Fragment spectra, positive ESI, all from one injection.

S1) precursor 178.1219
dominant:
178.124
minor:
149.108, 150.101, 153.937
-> Composition C11H16NO+; not identified further. This scan alone may not settle the call. Retention 11.0 min.

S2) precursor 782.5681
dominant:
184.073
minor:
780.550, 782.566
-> Best ion formula, uncertain: C44H81NO8P+. Likely class: Glycerophospholipids. Estimated probability 0.70. Retention 9.6 min.
Annotated peaks: 184.073: C5H15NO4P+; 782.566: precursor

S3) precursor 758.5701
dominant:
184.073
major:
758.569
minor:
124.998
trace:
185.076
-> A weak lead: PC 34:2, C42H80NO8P, [M+H]+. Estimated probability 0.54. Retention 10.3 min.
Annotated peaks: 124.998: C2H6O4P+; 184.073: C5H15NO4P+; 758.569: precursor

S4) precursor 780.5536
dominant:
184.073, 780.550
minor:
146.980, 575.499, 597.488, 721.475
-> Best ion formula, uncertain: C42H80NNaO8P+. Likely class: Glycerophospholipids. Estimated probability 0.62. Retention 10.7 min.
Annotated peaks: 146.980: C2H5NaO4P+; 721.475: C39H71NaO8P+ loss of C3H9N; 780.550: precursor

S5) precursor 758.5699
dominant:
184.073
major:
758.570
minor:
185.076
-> A weak lead: PC 34:2, C42H80NO8P, [M+H]+. Estimated probability 0.54. Retention 9.6 min.
Annotated peaks: 184.073: C5H15NO4P+; 758.570: precursor

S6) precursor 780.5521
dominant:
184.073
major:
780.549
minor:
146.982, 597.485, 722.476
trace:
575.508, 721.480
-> Best ion formula, uncertain: C42H80NNaO8P+. Estimated probability 0.62. Retention 10.8 min.
Annotated peaks: 146.982: C2H5NaO4P+; 721.480: C39H71NaO8P+ loss of C3H9N; 722.476: C38H70NNaO8P+ loss of C4H10; 780.549: precursor

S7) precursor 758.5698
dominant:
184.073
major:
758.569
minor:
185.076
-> A weak lead: PC 34:2, C42H80NO8P, [M+H]+. Estimated probability 0.54. Retention 10.5 min.
Annotated peaks: 184.073: C5H15NO4P+; 758.569: precursor

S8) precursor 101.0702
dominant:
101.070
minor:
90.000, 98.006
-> Ion C4H9N2O+, likely [M+H]+ of C4H8N2O; structure open. Retention 10.0 min.

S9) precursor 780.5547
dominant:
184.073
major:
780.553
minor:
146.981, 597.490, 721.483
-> Best ion formula, uncertain: C42H80NNaO8P+. Likely class: Glycerophospholipids. Estimated probability 0.62. Retention 9.8 min.
Annotated peaks: 146.981: C2H5NaO4P+; 597.490: C39H65O4+ loss of C3H15NNaO4P; 780.553: precursor

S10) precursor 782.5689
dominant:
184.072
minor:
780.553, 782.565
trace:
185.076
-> Best ion formula, uncertain: C44H81NO8P+. Likely class: Glycerophospholipids. Estimated probability 0.70. Retention 9.7 min.
Annotated peaks: 184.072: C5H15NO4P+; 782.565: precursor

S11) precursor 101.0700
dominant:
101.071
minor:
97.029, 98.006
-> Best ion formula, uncertain: C4H9N2O+. This scan alone may not settle the call. Retention 9.5 min.

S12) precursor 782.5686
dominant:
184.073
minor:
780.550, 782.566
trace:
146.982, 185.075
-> Best ion formula, uncertain: C44H81NO8P+. Likely class: Glycerophospholipids. Estimated probability 0.70. Retention 9.8 min.
Annotated peaks: 184.073: C5H15NO4P+; 782.566: precursor

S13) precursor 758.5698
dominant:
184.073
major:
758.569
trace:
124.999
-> A weak lead: PC 34:2, C42H80NO8P, [M+H]+. Estimated probability 0.54. Retention 10.0 min.
Annotated peaks: 124.999: C2H6O4P+; 184.073: C5H15NO4P+; 758.569: precursor

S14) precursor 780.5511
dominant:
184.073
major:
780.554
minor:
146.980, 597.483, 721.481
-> Best ion formula, uncertain: C42H80NNaO8P+. Likely class: Glycerophospholipids. Estimated probability 0.62. Retention 10.8 min.
Annotated peaks: 721.481: C39H71NaO8P+ loss of C3H9N; 780.554: precursor

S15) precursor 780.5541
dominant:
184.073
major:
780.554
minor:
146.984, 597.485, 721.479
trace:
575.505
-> Best ion formula, uncertain: C42H80NNaO8P+. Likely class: Glycerophospholipids. Estimated probability 0.62. Retention 10.1 min.
Annotated peaks: 146.984: C4H4O4P+; 575.505: C37H67O4+; 721.479: C39H71NaO8P+ loss of C3H9N; 780.554: precursor

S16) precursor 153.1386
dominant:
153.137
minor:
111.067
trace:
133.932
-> Best ion formula, uncertain: C9H17N2+. This scan alone may not settle the call. Retention 10.7 min.

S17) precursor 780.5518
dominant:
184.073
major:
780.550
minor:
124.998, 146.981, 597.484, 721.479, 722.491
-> Best ion formula, uncertain: C42H80NNaO8P+. Likely class: Glycerophospholipids. Estimated probability 0.62. Retention 10.3 min.
Annotated peaks: 146.981: C2H5NaO4P+; 721.479: C39H71NaO8P+ loss of C3H9N; 780.550: precursor

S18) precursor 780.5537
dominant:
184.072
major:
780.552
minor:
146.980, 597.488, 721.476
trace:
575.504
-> Best ion formula, uncertain: C42H80NNaO8P+. Likely class: Glycerophospholipids. Estimated probability 0.62. Retention 10.2 min.
Annotated peaks: 721.476: C39H71NaO8P+ loss of C3H9N; 780.552: precursor

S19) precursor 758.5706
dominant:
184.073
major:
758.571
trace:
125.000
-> A weak lead: PC 34:2, C42H80NO8P, [M+H]+. Estimated probability 0.54. Retention 9.6 min.
Annotated peaks: 125.000: C2H6O4P+; 184.073: C5H15NO4P+; 758.571: precursor

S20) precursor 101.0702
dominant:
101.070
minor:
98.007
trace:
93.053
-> Best ion formula, uncertain: C4H9N2O+. This scan alone may not settle the call. Retention 10.8 min.

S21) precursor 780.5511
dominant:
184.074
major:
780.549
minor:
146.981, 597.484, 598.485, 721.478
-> Best ion formula, uncertain: C42H80NNaO8P+. Likely class: Glycerophospholipids. Estimated probability 0.62. Retention 10.9 min.
Annotated peaks: 146.981: C2H5NaO4P+; 721.478: C39H71NaO8P+ loss of C3H9N; 780.549: precursor

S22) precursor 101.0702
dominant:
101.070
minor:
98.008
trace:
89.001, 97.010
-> Best ion formula, uncertain: C4H9N2O+. This scan alone may not settle the call. Retention 10.9 min.

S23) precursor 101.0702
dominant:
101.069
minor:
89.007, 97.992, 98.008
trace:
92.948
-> Best ion formula, uncertain: C4H9N2O+. This scan alone may not settle the call. Retention 9.5 min.

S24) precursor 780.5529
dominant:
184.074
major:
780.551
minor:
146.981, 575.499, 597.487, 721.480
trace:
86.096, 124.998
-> Best ion formula, uncertain: C42H80NNaO8P+. Estimated probability 0.62. Retention 11.0 min.
Annotated peaks: 86.096: C5H12N+; 146.981: C2H5NaO4P+; 721.480: C39H71NaO8P+ loss of C3H9N; 780.551: precursor

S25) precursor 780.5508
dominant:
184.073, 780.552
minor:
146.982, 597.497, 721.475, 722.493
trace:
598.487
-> Best ion formula, uncertain: C42H80NNaO8P+. Likely class: Glycerophospholipids. Estimated probability 0.62. Retention 10.2 min.
Annotated peaks: 146.982: C2H5NaO4P+; 721.475: C39H71NaO8P+ loss of C3H9N; 780.552: precursor

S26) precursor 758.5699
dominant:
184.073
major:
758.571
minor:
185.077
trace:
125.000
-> A weak lead: PC 34:2, C42H80NO8P, [M+H]+. Estimated probability 0.54. Retention 10.2 min.
Annotated peaks: 125.000: C2H6O4P+; 184.073: C5H15NO4P+; 758.571: precursor

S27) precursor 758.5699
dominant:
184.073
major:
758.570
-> A weak lead: PC 34:2, C42H80NO8P, [M+H]+. Estimated probability 0.54. Retention 9.9 min.
Annotated peaks: 184.073: C5H15NO4P+; 758.570: precursor

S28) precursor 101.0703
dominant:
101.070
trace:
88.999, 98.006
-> Best ion formula, uncertain: C4H9N2O+. This scan alone may not settle the call. Retention 10.5 min.

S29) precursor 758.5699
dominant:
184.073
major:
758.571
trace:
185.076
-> A weak lead: PC 34:2, C42H80NO8P, [M+H]+. Estimated probability 0.54. Retention 10.0 min.
Annotated peaks: 184.073: C5H15NO4P+; 758.571: precursor

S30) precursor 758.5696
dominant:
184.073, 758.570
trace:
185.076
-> A weak lead: PC 34:2, C42H80NO8P, [M+H]+. Estimated probability 0.54. Retention 9.7 min.
Annotated peaks: 184.073: C5H15NO4P+; 758.570: precursor

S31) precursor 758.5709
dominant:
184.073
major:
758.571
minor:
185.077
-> A weak lead: PC 34:2, C42H80NO8P, [M+H]+. Estimated probability 0.54. Retention 11.0 min.
Annotated peaks: 184.073: C5H15NO4P+; 758.571: precursor

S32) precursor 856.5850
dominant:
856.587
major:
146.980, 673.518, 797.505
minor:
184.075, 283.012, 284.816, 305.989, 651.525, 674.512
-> A weak lead: PC O-40:7;O, C48H84NO8P, [M+Na]+. Estimated probability 0.57. Retention 10.8 min.
Annotated peaks: 146.980: C2H5NaO4P+; 184.075: C12H10NO+; 797.505: C45H75NaO8P+ loss of C3H9N; 856.587: precursor

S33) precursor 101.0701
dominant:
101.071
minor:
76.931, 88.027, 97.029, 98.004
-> Best ion formula, uncertain: C4H9N2O+. This scan alone may not settle the call. Retention 9.5 min.

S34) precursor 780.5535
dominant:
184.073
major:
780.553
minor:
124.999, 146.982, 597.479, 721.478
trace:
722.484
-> Best ion formula, uncertain: C42H80NNaO8P+. Likely class: Glycerophospholipids. Estimated probability 0.62. Retention 10.1 min.
Annotated peaks: 146.982: C2H5NaO4P+; 721.478: C39H71NaO8P+ loss of C3H9N; 780.553: precursor

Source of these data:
Mass spectrometer: maXis
Sample: run type: blank
Dataset: CalTech murine model autism study
Keywords: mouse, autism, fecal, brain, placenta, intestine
